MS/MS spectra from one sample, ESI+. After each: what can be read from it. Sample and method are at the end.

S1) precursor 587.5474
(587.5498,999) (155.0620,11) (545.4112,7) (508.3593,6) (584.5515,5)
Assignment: Tentative composition C36H72N2NaO2+. This ion alone may not settle the call. RT 176 s.

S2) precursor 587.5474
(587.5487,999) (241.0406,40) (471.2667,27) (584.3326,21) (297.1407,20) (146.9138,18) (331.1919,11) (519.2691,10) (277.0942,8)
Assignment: Tentative composition C36H72N2NaO2+. This ion alone may not settle the call. RT 176 s.

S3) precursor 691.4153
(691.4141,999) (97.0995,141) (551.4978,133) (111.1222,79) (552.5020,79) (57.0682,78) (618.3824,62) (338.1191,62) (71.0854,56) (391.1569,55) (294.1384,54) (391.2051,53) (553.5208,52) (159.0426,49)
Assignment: Fragments with one fitting formula: 97.0995 C7H13+, 71.0854 C5H11+, 57.0682 C4H9+. No confident formula. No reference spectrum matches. RT 177 s.

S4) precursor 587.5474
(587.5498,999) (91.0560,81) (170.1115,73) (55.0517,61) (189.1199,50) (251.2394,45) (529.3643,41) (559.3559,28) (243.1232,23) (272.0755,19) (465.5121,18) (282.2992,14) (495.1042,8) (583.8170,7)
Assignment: Tentative composition C36H72N2NaO2+. This ion alone may not settle the call. RT 178 s.

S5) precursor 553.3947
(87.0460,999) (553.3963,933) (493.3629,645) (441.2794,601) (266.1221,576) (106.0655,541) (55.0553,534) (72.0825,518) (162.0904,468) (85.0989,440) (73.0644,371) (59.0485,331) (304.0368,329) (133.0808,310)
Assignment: Fragments with one fitting formula: 106.0655 C7H8N+, 59.0485 C3H7O+, 55.0553 C4H7+. No confident formula. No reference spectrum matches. RT 179 s.

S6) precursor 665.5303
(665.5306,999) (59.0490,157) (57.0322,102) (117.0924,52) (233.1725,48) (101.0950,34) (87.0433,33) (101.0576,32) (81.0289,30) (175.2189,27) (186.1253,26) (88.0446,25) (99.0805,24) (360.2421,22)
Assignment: Fragments with one fitting formula: 87.0433 C4H7O2+, 59.0490 C3H7O+, 57.0322 C3H5O+. No confident formula. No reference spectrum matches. RT 179 s.

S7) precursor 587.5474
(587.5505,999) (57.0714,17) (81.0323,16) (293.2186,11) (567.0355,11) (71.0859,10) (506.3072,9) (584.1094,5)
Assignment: Tentative composition C36H72N2NaO2+. This ion alone may not settle the call. RT 180 s.

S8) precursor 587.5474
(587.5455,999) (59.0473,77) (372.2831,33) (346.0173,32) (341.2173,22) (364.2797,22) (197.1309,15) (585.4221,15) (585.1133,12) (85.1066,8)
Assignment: Tentative composition C36H72N2NaO2+. This ion alone may not settle the call. RT 180 s.

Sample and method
Species: Antarctic bacteria
MS platform: Agilent QTOF
Sample: treatment: sodium nitroprusside (SNP); medium: M1
Data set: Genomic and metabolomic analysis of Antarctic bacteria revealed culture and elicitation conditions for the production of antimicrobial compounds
